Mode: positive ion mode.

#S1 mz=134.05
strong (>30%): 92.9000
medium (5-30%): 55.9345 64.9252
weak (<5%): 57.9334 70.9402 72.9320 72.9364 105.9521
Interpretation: Reads as inorganic or metal-containing ion. (p = 0.80). Retention time: 19.8 min.

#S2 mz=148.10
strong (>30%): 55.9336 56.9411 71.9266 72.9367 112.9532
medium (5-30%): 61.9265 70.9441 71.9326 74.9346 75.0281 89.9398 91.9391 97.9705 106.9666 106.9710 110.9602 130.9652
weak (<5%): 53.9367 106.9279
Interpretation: Reads as inorganic or metal-containing ion. (p = 0.80). Retention time: 19.8 min.

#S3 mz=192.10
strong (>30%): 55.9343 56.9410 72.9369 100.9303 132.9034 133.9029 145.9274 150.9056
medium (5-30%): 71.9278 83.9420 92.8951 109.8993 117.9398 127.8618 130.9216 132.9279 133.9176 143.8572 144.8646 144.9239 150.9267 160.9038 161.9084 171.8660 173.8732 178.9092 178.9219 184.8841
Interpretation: Reads as inorganic or metal-containing ion. This scan alone may not settle the call. (p = 0.78). Retention time: 19.8 min.

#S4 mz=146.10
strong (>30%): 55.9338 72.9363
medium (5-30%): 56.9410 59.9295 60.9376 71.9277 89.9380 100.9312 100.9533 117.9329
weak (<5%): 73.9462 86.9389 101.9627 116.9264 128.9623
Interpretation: Reads as inorganic or metal-containing ion. (p = 0.80). Retention time: 19.8 min.

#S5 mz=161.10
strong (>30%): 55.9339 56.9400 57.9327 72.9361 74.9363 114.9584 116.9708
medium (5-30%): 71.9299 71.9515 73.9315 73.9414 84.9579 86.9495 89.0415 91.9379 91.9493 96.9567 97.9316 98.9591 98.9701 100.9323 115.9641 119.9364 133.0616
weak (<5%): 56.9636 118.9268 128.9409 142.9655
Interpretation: Reads as inorganic or metal-containing ion. (p = 0.80). Retention time: 19.8 min.

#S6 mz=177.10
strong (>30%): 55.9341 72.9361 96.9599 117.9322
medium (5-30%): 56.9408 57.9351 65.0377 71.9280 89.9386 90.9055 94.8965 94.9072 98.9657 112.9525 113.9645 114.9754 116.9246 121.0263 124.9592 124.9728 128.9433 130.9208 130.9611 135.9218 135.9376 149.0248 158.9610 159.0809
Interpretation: Reads as inorganic or metal-containing ion. (p = 0.80). Retention time: 19.8 min.

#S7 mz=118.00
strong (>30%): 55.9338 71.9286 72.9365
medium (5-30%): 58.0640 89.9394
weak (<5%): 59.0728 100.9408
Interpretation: Reads as inorganic or metal-containing ion. (p = 0.80). Retention time: 19.8 min.

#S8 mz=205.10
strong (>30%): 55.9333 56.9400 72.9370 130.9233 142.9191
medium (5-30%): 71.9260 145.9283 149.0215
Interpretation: Reads as inorganic or metal-containing ion. This scan alone may not settle the call. (p = 0.78). Retention time: 19.8 min.

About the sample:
Sample origin: Mus musculus
Instrument: ABI Sciex 5600 TripleTOF
Material: serum
Treatment: none (chow diet)
Genotype: wild type
Sample: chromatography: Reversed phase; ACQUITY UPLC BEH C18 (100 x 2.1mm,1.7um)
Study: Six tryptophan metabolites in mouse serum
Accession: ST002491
